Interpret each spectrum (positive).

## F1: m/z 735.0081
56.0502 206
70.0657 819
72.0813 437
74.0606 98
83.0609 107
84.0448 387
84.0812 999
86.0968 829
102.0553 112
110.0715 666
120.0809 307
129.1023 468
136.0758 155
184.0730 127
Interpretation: Fragments with one fitting formula: 110.0715 C5H8N3+, 86.0968 C5H12N+, 84.0812 C5H10N+, 72.0813 C4H10N+, 70.0657 C4H8N+. Possible markers: 110.0715 (histidine immonium), 84.0812 (lysine or pipecolate immonium), 70.0657 (proline immonium). No confident formula. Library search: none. It comes off at 6.1 min.

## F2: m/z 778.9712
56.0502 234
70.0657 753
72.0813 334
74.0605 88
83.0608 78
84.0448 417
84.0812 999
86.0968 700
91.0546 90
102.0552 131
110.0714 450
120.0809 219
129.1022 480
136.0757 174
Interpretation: Fragments with one fitting formula: 110.0714 C5H8N3+, 86.0968 C5H12N+, 84.0812 C5H10N+, 84.0448 C4H6NO+, 70.0657 C4H8N+. Possible markers: 110.0714 (histidine immonium), 86.0968 (leucine or isoleucine immonium), 84.0812 (lysine or pipecolate immonium). No confident formula. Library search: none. It comes off at 6.1 min.

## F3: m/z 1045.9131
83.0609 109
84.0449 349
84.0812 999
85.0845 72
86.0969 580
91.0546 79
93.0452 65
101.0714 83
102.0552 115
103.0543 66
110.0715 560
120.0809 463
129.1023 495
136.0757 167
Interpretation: Fragments with one fitting formula: 120.0809 C8H10N+, 110.0715 C5H8N3+, 86.0969 C5H12N+, 84.0812 C5H10N+, 84.0449 C4H6NO+. Possible markers: 120.0809 (phenylalanine immonium), 110.0715 (histidine immonium), 86.0969 (leucine or isoleucine immonium). No confident formula. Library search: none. It comes off at 6.0 min.

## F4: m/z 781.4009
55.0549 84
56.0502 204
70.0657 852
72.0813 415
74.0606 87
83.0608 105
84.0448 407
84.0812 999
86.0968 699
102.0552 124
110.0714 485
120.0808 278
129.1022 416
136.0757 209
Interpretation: Fragments with one fitting formula: 110.0714 C5H8N3+, 86.0968 C5H12N+, 84.0812 C5H10N+, 72.0813 C4H10N+, 70.0657 C4H8N+. Possible markers: 110.0714 (histidine immonium), 86.0968 (leucine or isoleucine immonium), 84.0812 (lysine or pipecolate immonium). No confident formula. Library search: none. It comes off at 6.1 min.

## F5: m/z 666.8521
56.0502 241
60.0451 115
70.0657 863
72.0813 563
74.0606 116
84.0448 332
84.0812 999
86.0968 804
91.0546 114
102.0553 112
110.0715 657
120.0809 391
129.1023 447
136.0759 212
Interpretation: Fragments with one fitting formula: 110.0715 C5H8N3+, 86.0968 C5H12N+, 84.0812 C5H10N+, 72.0813 C4H10N+, 70.0657 C4H8N+. Possible markers: 110.0715 (histidine immonium), 86.0968 (leucine or isoleucine immonium), 84.0812 (lysine or pipecolate immonium). No confident formula. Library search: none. It comes off at 6.0 min.

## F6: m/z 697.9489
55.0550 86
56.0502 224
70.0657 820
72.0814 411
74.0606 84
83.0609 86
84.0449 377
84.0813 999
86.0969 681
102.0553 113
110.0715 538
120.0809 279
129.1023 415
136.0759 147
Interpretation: Fragments with one fitting formula: 110.0715 C5H8N3+, 86.0969 C5H12N+, 84.0813 C5H10N+, 72.0814 C4H10N+, 70.0657 C4H8N+. Possible markers: 110.0715 (histidine immonium), 86.0969 (leucine or isoleucine immonium), 84.0813 (lysine or pipecolate immonium). No confident formula. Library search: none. It comes off at 6.1 min.

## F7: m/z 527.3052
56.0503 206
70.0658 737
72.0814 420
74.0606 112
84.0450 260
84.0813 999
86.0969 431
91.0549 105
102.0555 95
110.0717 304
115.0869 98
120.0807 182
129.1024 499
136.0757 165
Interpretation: Fragments with one fitting formula: 86.0969 C5H12N+, 84.0813 C5H10N+, 84.0450 C4H6NO+, 72.0814 C4H10N+, 70.0658 C4H8N+. Possible markers: 86.0969 (leucine or isoleucine immonium), 84.0813 (lysine or pipecolate immonium), 84.0450 (glutamate or glutamine fragment). No confident formula. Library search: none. It comes off at 6.1 min.

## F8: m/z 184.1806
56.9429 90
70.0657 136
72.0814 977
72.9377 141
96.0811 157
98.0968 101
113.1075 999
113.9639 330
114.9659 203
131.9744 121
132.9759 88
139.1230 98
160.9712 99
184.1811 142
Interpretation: Peaks explained: 139.1230 C8H15N2+, 113.1075 C6H13N2+, 98.0968 C6H12N+, 96.0811 C6H10N+, 72.0814 C4H10N+, 70.0657 C4H8N+. Ion formula probably C10H22N3+. It comes off at 7.0 min.

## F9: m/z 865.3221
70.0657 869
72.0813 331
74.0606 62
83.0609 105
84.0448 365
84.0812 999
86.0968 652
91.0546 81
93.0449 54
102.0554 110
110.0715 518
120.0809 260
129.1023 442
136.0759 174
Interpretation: Fragments with one fitting formula: 110.0715 C5H8N3+, 86.0968 C5H12N+, 84.0812 C5H10N+, 84.0448 C4H6NO+, 70.0657 C4H8N+. Possible markers: 110.0715 (histidine immonium), 86.0968 (leucine or isoleucine immonium), 84.0812 (lysine or pipecolate immonium). No confident formula. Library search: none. It comes off at 6.1 min.

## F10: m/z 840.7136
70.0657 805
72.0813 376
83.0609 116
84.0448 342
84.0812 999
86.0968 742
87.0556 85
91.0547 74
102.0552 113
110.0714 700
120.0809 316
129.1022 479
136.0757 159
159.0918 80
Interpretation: Fragments with one fitting formula: 110.0714 C5H8N3+, 86.0968 C5H12N+, 84.0812 C5H10N+, 72.0813 C4H10N+, 70.0657 C4H8N+. Possible markers: 110.0714 (histidine immonium), 86.0968 (leucine or isoleucine immonium), 84.0812 (lysine or pipecolate immonium). No confident formula. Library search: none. It comes off at 6.1 min.

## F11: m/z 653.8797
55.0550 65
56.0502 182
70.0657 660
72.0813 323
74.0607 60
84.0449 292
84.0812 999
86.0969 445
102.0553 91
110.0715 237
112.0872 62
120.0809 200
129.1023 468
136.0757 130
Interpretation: Fragments with one fitting formula: 86.0969 C5H12N+, 84.0812 C5H10N+, 84.0449 C4H6NO+, 72.0813 C4H10N+, 70.0657 C4H8N+. Possible markers: 86.0969 (leucine or isoleucine immonium), 84.0812 (lysine or pipecolate immonium), 84.0449 (glutamate or glutamine fragment). No confident formula. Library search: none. It comes off at 6.1 min.

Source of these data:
Organism or sample type: Golden Syrian hamster
Acquired on: Q Exactive Plus
Study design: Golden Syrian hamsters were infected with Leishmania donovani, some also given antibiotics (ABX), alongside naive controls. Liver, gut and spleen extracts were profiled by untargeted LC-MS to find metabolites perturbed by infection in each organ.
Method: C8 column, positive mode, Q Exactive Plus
Treatment: no antibiotics
Health: infected with Leishmania donovani
Material: spleen
Project: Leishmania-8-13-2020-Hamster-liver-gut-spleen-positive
